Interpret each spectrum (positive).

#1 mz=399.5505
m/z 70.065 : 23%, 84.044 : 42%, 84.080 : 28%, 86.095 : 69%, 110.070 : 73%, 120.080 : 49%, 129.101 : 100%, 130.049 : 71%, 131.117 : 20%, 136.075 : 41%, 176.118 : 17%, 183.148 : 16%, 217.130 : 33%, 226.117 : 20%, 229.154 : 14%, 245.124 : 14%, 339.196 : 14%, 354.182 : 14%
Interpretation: Low-mass fragments fit 130.049 C5H8NO3+, 86.095 C5H12N+, 84.080 C5H10N+, 70.065 C4H8N+. Often a marker: 86.095 (leucine or isoleucine immonium), 84.080 (lysine or pipecolate immonium), 70.065 (proline immonium); isomers are possible. No confident formula. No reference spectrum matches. tR 177 s.

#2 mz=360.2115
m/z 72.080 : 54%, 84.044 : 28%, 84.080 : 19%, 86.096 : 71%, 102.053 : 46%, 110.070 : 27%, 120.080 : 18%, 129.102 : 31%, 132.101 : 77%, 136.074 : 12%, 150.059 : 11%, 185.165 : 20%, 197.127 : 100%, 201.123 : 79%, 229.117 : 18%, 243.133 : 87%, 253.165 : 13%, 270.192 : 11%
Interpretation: Tentatively Glu-Leu-Val, CC(C)CC(NC(=O)C(N)CCC(=O)O)C(=O)NC(C(=O)O)C(C)C or a related isomer (C16H29N3O6, [M+H]+). tR 166 s.
Annotated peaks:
  253.165 = C11H25O6+ (C5H5N3 lost)
  243.133 = C11H19N2O4+ (C5H11NO2 lost)
  229.117 = C10H17N2O4+ (C6H13NO2 lost)
  201.123 = C9H17N2O3+ (C7H13NO3 lost)
  197.127 = C10H17N2O2+ (C6H13NO4 lost)
  185.165 = C10H21N2O+ (C6H9NO5 lost)
  136.074 = C8H10NO+
  132.101 = C6H14NO2+
  110.070 = C5H8N3+
  102.053 = C4H8NO2+
  86.096 = C5H12N+
  84.080 = C5H10N+
  84.044 = C4H6NO+
  72.080 = C4H10N+
Ranked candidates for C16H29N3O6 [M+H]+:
  Val-Glu-Leu, CC(C)CC(NC(=O)C(CCC(=O)O)NC(=O)C(N)C(C)C)C(=O)O (11%)
  Glu-Leu-Val, CC(C)CC(NC(=O)C(N)CCC(=O)O)C(=O)NC(C(=O)O)C(C)C (6%)
  Val-Glu-Ile, CCC(C)C(NC(=O)C(CCC(=O)O)NC(=O)C(N)C(C)C)C(=O)O (6%)
  Glu-Val-Leu, CC(C)CC(NC(=O)C(NC(=O)C(N)CCC(=O)O)C(C)C)C(=O)O (4%)
  Glu-Ile-Val, CCC(C)C(NC(=O)C(N)CCC(=O)O)C(=O)NC(C(=O)O)C(C)C (3%)
  none of these (70%)

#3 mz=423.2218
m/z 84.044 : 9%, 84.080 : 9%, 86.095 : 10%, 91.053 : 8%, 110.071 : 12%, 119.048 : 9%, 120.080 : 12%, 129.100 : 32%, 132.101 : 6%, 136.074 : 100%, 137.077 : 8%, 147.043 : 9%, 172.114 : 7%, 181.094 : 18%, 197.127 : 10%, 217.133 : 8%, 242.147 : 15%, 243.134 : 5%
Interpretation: Tentatively Tyr-Gln-Leu, CC(C)CC(NC(=O)C(CCC(N)=O)NC(=O)C(N)Cc1ccc(O)cc1)C(=O)O or a related isomer (C20H30N4O6, [M+H]+). Class: Carboxylic acids and derivatives. tR 174 s.
Annotated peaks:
  243.134 = C11H19N2O4+ (C9H12N2O2 lost)
  242.147 = C11H20N3O3+ (C9H11NO3 lost)
  217.133 = C13H17N2O+
  197.127 = C10H17N2O2+
  147.043 = C9H7O2+
  136.074 = C8H10NO+
  132.101 = C6H14NO2+
  119.048 = C8H7O+
  110.071 = C5H8N3+
  91.053 = C7H7+
  86.095 = C5H12N+
  84.080 = C5H10N+
  84.044 = C4H6NO+
Ranked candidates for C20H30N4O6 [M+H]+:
  Tyr-Gln-Leu, CC(C)CC(NC(=O)C(CCC(N)=O)NC(=O)C(N)Cc1ccc(O)cc1)C(=O)O (33%)
  Tyr-Gln-Ile, CCC(C)C(NC(=O)C(CCC(N)=O)NC(=O)C(N)Cc1ccc(O)cc1)C(=O)O (11%)
  none of these (56%)

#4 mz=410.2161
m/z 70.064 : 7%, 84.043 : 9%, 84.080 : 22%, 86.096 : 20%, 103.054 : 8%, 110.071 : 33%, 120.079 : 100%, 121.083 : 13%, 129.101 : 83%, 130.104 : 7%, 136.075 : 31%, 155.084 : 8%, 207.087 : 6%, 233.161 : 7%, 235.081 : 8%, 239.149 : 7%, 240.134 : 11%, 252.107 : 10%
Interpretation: Low-mass fragments fit 103.054 C8H7+, 86.096 C5H12N+, 84.080 C5H10N+, 70.064 C4H8N+. Often a marker: 86.096 (leucine or isoleucine immonium), 84.080 (lysine or pipecolate immonium); isomers are possible. No confident formula. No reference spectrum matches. tR 167 s.

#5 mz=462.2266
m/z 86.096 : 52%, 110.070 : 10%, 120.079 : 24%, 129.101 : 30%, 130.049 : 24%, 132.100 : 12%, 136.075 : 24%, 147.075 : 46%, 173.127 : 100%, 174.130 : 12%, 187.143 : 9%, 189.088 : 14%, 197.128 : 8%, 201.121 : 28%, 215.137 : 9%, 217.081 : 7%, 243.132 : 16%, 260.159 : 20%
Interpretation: Low-mass fragments fit 86.096 C5H12N+. Often a marker: 86.096 (leucine or isoleucine immonium); isomers are possible. Tentative formulas, best first: C20H36N3O7S+ (score 0.09, explains 100%). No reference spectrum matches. tR 168 s.

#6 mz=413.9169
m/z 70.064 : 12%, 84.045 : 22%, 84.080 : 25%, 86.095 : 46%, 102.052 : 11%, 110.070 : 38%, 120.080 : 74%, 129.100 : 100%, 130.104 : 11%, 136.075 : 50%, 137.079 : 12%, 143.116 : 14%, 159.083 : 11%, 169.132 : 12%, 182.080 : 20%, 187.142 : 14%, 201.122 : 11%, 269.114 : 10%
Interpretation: Low-mass fragments fit 86.095 C5H12N+, 84.080 C5H10N+, 84.045 C4H6NO+, 70.064 C4H8N+. Often a marker: 86.095 (leucine or isoleucine immonium), 84.080 (lysine or pipecolate immonium), 84.045 (glutamate or glutamine fragment); isomers are possible. No confident formula. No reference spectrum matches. tR 173 s.

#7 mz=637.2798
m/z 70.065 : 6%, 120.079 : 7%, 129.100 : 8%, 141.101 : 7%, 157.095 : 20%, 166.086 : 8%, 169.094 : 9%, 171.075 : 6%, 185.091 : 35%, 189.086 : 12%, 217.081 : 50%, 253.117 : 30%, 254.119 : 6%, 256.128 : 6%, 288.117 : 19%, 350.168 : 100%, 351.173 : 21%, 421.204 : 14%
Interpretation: Ion C28H41N6O11+, likely [M+H]+ of C28H40N6O11; structure open. Class: Polypeptides. A better scan would help confirm this. tR 178 s.
Annotated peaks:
  288.117 = C11H18N3O6+
  256.128 = C11H18N3O4+
  185.091 = C8H13N2O3+
  171.075 = C7H11N2O3+
  166.086 = C9H12NO2+
  141.101 = C7H13N2O+
  70.065 = C4H8N+

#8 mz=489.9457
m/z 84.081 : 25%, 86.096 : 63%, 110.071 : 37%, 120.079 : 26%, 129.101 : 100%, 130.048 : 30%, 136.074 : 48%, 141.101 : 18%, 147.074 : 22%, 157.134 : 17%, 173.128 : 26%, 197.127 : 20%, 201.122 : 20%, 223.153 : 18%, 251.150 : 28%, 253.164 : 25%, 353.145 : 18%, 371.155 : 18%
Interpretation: Low-mass fragments fit 147.074 C5H11N2O3+, 86.096 C5H12N+, 84.081 C5H10N+. Often a marker: 86.096 (leucine or isoleucine immonium), 84.081 (lysine or pipecolate immonium); isomers are possible. No confident formula. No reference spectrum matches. tR 171 s.

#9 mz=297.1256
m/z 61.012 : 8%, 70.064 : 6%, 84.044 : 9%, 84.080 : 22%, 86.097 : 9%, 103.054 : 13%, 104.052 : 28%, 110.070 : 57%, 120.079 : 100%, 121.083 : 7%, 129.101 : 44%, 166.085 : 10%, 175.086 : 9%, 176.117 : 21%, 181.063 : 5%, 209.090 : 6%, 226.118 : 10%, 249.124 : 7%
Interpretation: Tentatively H-Met-Phe-OH, CSCCC(N)C(=O)NC(Cc1ccccc1)C(=O)O or a related isomer (C14H20N2O3S, [M+H]+). Class: Carboxylic acids and derivatives. tR 166 s.
Annotated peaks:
  209.090 = C10H13N2O3+ (C4H8S lost)
  175.086 = C10H11N2O+ (C4H10O2S lost)
  166.085 = C9H12NO2+ (C5H9NOS lost)
  104.052 = C4H10NS+ (C10H11NO3 lost)
  103.054 = C8H7+ (C6H14N2O3S lost)
  86.097 = C5H12N+
  84.080 = C5H10N+
  84.044 = C4H6NO+
  70.064 = C4H8N+
Ranked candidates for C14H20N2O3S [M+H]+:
  H-Met-Phe-OH, CSCCC(N)C(=O)NC(Cc1ccccc1)C(=O)O (59%)
  none of these (41%)

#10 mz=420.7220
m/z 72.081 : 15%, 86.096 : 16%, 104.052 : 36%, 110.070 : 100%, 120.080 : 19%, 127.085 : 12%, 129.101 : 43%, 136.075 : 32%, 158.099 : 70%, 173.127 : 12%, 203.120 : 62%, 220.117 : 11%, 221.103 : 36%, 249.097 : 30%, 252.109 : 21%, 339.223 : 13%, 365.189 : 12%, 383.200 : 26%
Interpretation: Low-mass fragments fit 86.096 C5H12N+, 72.081 C4H10N+. Often a marker: 86.096 (leucine or isoleucine immonium); isomers are possible. No confident formula. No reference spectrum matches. tR 167 s.

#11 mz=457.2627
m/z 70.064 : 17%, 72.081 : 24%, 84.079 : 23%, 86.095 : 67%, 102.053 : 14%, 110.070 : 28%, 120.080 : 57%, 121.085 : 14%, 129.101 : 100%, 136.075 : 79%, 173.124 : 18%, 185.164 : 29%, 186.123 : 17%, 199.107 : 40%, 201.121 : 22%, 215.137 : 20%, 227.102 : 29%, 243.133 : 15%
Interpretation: Ion formula C21H37N4O7+; adduct and structure open. A better scan would help confirm this. tR 176 s.
Annotated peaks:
  243.133 = C11H19N2O4+
  227.102 = C10H15N2O4+
  215.137 = C10H19N2O3+
  201.121 = C9H17N2O3+
  199.107 = C9H15N2O3+
  186.123 = C8H16N3O2+
  185.164 = C10H21N2O+
  136.075 = C8H10NO+
  110.070 = C5H8N3+
  86.095 = C5H12N+
  84.079 = C5H10N+
  72.081 = C4H10N+
  70.064 = C4H8N+

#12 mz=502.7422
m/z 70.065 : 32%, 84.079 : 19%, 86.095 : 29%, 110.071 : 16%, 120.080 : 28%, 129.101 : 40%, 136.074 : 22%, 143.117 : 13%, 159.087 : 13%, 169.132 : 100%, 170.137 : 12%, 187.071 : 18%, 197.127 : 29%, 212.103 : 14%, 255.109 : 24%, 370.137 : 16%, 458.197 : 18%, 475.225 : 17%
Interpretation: Low-mass fragments fit 86.095 C5H12N+, 84.079 C5H10N+, 70.065 C4H8N+. Often a marker: 86.095 (leucine or isoleucine immonium), 84.079 (lysine or pipecolate immonium), 70.065 (proline immonium); isomers are possible. No confident formula. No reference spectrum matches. tR 165 s.

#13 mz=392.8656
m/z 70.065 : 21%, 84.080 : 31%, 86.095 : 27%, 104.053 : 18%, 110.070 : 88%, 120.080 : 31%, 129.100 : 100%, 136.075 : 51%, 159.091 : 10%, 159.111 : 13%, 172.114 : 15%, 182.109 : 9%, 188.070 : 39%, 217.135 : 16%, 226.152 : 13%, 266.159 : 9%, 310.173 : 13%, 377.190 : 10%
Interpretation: Low-mass fragments fit 86.095 C5H12N+, 84.080 C5H10N+, 70.065 C4H8N+. Often a marker: 86.095 (leucine or isoleucine immonium), 84.080 (lysine or pipecolate immonium), 70.065 (proline immonium); isomers are possible. No confident formula. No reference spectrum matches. tR 179 s.

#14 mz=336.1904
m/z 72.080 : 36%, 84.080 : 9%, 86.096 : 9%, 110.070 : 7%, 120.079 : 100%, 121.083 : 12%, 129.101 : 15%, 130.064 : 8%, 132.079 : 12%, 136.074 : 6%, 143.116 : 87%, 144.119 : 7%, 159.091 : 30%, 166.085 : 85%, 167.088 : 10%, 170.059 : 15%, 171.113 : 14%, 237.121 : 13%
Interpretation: Tentatively Val-Ala-Phe, CC(NC(=O)C(N)C(C)C)C(=O)NC(Cc1ccccc1)C(=O)O or a related isomer (C17H25N3O4, [M+H]+). Class: Polypeptides. tR 172 s.
Annotated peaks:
  237.121 = C12H17N2O3+ (C5H9NO lost)
  171.113 = C8H15N2O2+ (C9H11NO2 lost)
  170.059 = C11H8NO+ (C6H18N2O3 lost)
  166.085 = C9H12NO2+ (C8H14N2O2 lost)
  159.091 = C10H11N2+ (C7H15NO4 lost)
  143.116 = C7H15N2O+ (C10H11NO3 lost)
  136.074 = C8H10NO+
  132.079 = C9H10N+
  130.064 = C9H8N+
  110.070 = C5H8N3+
  86.096 = C5H12N+
  84.080 = C5H10N+
  72.080 = C4H10N+
Ranked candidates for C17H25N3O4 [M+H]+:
  Val-Ala-Phe, CC(NC(=O)C(N)C(C)C)C(=O)NC(Cc1ccccc1)C(=O)O (56%)
  Ala-Val-Phe, CC(N)C(=O)NC(C(=O)NC(Cc1ccccc1)C(=O)O)C(C)C (4%)
  none of these (40%)

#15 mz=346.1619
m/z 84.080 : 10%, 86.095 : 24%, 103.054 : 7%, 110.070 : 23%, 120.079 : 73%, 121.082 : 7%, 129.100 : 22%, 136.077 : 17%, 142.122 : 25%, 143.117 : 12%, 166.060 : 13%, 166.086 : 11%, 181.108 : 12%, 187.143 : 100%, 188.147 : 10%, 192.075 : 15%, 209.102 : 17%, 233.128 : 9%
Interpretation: Low-mass fragments fit 103.054 C8H7+, 86.095 C5H12N+, 84.080 C5H10N+. Often a marker: 86.095 (leucine or isoleucine immonium); isomers are possible. Tentative formulas, best first: C15H28N3O2S2+ (score 0.13, explains 93%). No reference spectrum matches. tR 176 s.

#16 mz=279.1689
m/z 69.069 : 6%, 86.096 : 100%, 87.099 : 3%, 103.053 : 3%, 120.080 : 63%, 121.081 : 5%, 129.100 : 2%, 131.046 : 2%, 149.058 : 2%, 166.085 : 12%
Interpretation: [M+H]+ of C15H22N2O3; probably H-Ile-Phe, CCC(C)C(N)C(=O)NC(Cc1ccccc1)C(=O)O or a near isomer. Class: Carboxylic acids and derivatives. tR 174 s.
Annotated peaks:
  166.085 = C9H12NO2+ (C6H11NO lost)
  86.096 = C5H12N+ (C10H11NO3 lost)
  69.069 = C5H9+
Ranked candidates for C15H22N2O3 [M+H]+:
  H-Ile-Phe, CCC(C)C(N)C(=O)NC(Cc1ccccc1)C(=O)O (35%)
  H-Leu-Phe-OH, CC(C)CC(N)C(=O)NC(Cc1ccccc1)C(=O)O (22%)
  none of these (43%)

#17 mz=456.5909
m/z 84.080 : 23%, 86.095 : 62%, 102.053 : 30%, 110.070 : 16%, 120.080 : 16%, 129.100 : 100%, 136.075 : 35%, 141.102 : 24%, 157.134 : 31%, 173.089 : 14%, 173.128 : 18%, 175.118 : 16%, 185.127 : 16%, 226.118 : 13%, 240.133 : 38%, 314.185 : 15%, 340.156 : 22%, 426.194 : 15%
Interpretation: Low-mass fragments fit 157.134 C8H17N2O+, 86.095 C5H12N+, 84.080 C5H10N+. Often a marker: 86.095 (leucine or isoleucine immonium), 84.080 (lysine or pipecolate immonium); isomers are possible. No confident formula. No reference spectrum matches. tR 169 s.

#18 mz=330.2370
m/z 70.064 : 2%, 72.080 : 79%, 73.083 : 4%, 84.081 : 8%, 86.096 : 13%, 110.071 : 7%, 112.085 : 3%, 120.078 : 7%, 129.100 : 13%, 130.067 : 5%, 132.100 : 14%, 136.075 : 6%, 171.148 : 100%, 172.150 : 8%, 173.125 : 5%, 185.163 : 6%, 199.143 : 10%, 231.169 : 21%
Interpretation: Ion C16H32N3O4+, likely [M+H]+ of C16H31N3O4; structure open. tR 175 s.
Annotated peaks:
  231.169 = C11H23N2O3+ (C5H9NO lost)
  199.143 = C10H19N2O2+ (C6H13NO2 lost)
  185.163 = C10H21N2O+ (C6H11NO3 lost)
  171.148 = C9H19N2O+ (C7H13NO3 lost)
  136.075 = C8H10NO+ (C8H22N2O3 lost)
  132.100 = C6H14NO2+ (C10H18N2O2 lost)
  110.071 = C5H8N3+
  86.096 = C5H12N+
  84.081 = C5H10N+
  72.080 = C4H10N+
Ranked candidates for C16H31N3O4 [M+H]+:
  Val-Val-Leu, CC(C)CC(NC(=O)C(NC(=O)C(N)C(C)C)C(C)C)C(=O)O (29%)
  Val-Val-Ile, CCC(C)C(NC(=O)C(NC(=O)C(N)C(C)C)C(C)C)C(=O)O (18%)
  none of these (53%)

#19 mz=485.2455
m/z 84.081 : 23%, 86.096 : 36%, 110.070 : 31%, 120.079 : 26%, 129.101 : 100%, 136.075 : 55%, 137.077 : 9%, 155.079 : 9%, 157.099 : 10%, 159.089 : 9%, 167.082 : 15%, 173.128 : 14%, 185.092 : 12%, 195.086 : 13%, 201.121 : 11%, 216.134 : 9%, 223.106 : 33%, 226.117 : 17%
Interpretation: Low-mass fragments fit 86.096 C5H12N+, 84.081 C5H10N+. Often a marker: 86.096 (leucine or isoleucine immonium), 84.081 (lysine or pipecolate immonium); isomers are possible. No confident formula. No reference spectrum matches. tR 178 s.

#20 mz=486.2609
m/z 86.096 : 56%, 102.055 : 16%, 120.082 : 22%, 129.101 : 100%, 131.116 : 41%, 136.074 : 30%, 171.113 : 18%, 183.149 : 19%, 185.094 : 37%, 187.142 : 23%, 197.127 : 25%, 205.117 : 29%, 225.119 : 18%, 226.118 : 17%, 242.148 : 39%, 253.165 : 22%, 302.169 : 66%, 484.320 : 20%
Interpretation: Low-mass fragments fit 102.055 C4H8NO2+, 86.096 C5H12N+. Often a marker: 86.096 (leucine or isoleucine immonium); isomers are possible. No confident formula. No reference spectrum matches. tR 165 s.

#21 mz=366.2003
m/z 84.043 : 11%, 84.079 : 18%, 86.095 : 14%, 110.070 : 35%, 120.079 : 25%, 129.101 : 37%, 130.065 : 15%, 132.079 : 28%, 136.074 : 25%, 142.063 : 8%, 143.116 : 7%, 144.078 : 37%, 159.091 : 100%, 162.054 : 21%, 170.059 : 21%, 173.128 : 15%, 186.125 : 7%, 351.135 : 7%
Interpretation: Tentative composition C18H28N3O5+. A better scan would help confirm this. tR 170 s.
Annotated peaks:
  173.128 = C8H17N2O2+ (C10H11NO3 lost)
  170.059 = C11H8NO+ (C7H20N2O4 lost)
  162.054 = C9H8NO2+
  159.091 = C10H11N2+
  143.116 = C7H15N2O+
  136.074 = C8H10NO+
  132.079 = C9H10N+
  130.065 = C9H8N+
  110.070 = C5H8N3+
  86.095 = C5H12N+
  84.079 = C5H10N+
  84.043 = C4H6NO+
Ranked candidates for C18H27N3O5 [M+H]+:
  Val-Thr-Phe, CC(C)C(N)C(=O)NC(C(=O)NC(Cc1ccccc1)C(=O)O)C(C)O (6%)
  Thr-Val-Phe, CC(C)C(NC(=O)C(N)C(C)O)C(=O)NC(Cc1ccccc1)C(=O)O (4%)
  none of these (90%)

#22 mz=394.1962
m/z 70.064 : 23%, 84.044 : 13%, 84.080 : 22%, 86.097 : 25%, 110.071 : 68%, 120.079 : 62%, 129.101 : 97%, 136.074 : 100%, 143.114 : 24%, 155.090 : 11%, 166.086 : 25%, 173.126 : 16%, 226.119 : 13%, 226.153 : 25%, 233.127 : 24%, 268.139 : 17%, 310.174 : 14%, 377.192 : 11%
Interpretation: [M+H]+ of C19H27N3O6; probably Glu-Val-Phe, CC(C)C(NC(=O)C(N)CCC(=O)O)C(=O)NC(Cc1ccccc1)C(=O)O or a near isomer. A better scan would help confirm this. tR 176 s.
Annotated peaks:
  310.174 = C15H24N3O4+ (C4H4O2 lost)
  233.127 = C13H17N2O2+ (C6H11NO4 lost)
  226.153 = C11H20N3O2+ (C8H8O4 lost)
  173.126 = C8H17N2O2+
  166.086 = C9H12NO2+
  136.074 = C8H10NO+
  110.071 = C5H8N3+
  86.097 = C5H12N+
  84.080 = C5H10N+
  84.044 = C4H6NO+
  70.064 = C4H8N+

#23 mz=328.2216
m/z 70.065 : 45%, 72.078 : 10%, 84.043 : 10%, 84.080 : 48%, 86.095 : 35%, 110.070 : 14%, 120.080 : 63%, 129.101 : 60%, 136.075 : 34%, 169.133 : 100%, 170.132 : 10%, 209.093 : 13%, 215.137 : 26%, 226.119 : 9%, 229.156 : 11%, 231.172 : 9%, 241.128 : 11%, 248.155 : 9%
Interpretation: Ion C16H30N3O4+, likely [M+H]+ of C16H29N3O4; structure open. tR 166 s.
Annotated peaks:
  215.137 = C10H19N2O3+ (C6H11NO lost)
  169.133 = C9H17N2O+ (C7H13NO3 lost)
  136.075 = C8H10NO+ (C8H20N2O3 lost)
  110.070 = C5H8N3+
  86.095 = C5H12N+
  84.080 = C5H10N+
  84.043 = C4H6NO+
  70.065 = C4H8N+

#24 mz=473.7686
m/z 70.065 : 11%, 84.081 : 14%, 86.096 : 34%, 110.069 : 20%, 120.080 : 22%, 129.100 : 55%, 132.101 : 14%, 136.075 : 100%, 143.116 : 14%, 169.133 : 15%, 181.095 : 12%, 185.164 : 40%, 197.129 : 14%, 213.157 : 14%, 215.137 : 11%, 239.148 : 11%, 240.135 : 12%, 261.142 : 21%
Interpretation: Low-mass fragments fit 86.096 C5H12N+, 84.081 C5H10N+, 70.065 C4H8N+. Often a marker: 86.096 (leucine or isoleucine immonium); isomers are possible. No confident formula. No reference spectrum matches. tR 175 s.

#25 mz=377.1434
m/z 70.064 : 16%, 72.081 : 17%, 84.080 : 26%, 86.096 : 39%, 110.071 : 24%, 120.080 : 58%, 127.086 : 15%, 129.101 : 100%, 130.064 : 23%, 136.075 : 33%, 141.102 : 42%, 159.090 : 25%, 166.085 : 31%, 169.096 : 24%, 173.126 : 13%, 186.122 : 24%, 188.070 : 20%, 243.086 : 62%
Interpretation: Tentatively Riboflavin, Cc1cc2nc3c(=O)[nH]c(=O)nc-3n(CC(O)C(O)C(O)CO)c2cc1C (C17H20N4O6, [M+H]+). Class: Pteridines and derivatives. tR 170 s.
Annotated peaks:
  188.070 = C11H10NO2+ (C6H11N3O4 lost)
  186.122 = C8H16N3O2+ (C9H5NO4 lost)
  169.096 = C8H13N2O2+
  166.085 = C9H12NO2+
  159.090 = C10H11N2+
  141.102 = C7H13N2O+
  136.075 = C8H10NO+
  130.064 = C9H8N+
  127.086 = C6H11N2O+
  110.071 = C5H8N3+
  86.096 = C5H12N+
  84.080 = C5H10N+
  72.081 = C4H10N+
  70.064 = C4H8N+
Ranked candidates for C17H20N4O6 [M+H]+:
  Riboflavin, Cc1cc2nc3c(=O)[nH]c(=O)nc-3n(CC(O)C(O)C(O)CO)c2cc1C (58%)
  Cc1cc2nc3[nH]c(=O)n(CC(O)C(O)C(O)CO)c(=O)c3nc2cc1C (9%)
  Cc1cc2nc(-c3nnco3)c(=O)n(CC(O)C(O)C(O)CO)c2cc1C (8%)
  Cc1cccc2c1nc1c(=O)n(C)c(=O)nc-1n2CC(O)C(O)C(O)CO (6%)
  none of these (19%)

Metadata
Organism: Mus musculus
MS platform: impact
Study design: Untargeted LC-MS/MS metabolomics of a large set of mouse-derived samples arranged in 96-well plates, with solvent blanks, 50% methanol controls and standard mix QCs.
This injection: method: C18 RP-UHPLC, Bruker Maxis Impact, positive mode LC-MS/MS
